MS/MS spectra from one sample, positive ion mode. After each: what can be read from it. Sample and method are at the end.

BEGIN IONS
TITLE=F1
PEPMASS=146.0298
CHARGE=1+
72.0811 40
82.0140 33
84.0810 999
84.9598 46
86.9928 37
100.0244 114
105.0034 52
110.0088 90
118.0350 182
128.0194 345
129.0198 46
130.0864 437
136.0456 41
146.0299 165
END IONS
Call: Probably not a sample metabolite as such: magnesium adduct ion, MgC3H8NO4+. (p = 0.67). Retention 13 s.

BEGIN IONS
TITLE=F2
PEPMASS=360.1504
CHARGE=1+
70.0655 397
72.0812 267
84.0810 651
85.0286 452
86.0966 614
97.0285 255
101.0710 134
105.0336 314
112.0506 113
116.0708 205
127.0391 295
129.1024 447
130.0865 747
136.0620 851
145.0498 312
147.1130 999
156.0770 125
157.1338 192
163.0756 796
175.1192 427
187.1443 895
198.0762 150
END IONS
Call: Composition C12H26NO11+; not identified further. (p = 0.99). Retention 19 s.
Peaks: 198.0762 C9H12NO4+ loss of C3H14O7; 163.0756 C10H11O2+ loss of C2H15NO9; 145.0498 C6H9O4+; 127.0391 C6H7O3+; 105.0336 C7H5O+; 97.0285 C5H5O2+; 85.0286 C4H5O2+

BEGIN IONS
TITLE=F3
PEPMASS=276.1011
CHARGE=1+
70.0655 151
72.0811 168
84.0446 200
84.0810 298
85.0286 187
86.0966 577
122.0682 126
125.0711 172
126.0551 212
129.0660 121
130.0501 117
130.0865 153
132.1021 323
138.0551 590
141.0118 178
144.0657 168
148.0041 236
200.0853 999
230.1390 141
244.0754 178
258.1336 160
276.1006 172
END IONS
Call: Neutral losses: CH4O to 244.0754. Low-mass fragments fit 144.0657 C6H10NO3+, 138.0551 C7H8NO2+, 132.1021 C6H14NO2+, 130.0865 C6H12NO2+, 130.0501 C5H8NO3+, 129.0660 C5H9N2O2+, 126.0551 C6H8NO2+, 125.0711 C6H9N2O+, 86.0966 C5H12N+, 85.0286 C4H5O2+, 84.0810 C5H10N+, 84.0446 C4H6NO+, 72.0811 C4H10N+, 70.0655 C4H8N+. Often a marker: 86.0966 (leucine or isoleucine immonium), 84.0810 (lysine or pipecolate immonium), 84.0446 (glutamate or glutamine fragment); isomers are possible. Ranked ion formulas (unconfirmed): C10H18N3O4S+, score 0.11. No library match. Retention 20 s.

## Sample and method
Sample origin: Mus musculus
Mass spectrometer: Q Exactive
Material: feces
Method: C18 positive mode DDA Q Exactive
Title: Maternal Infant Mouse Antibiotics
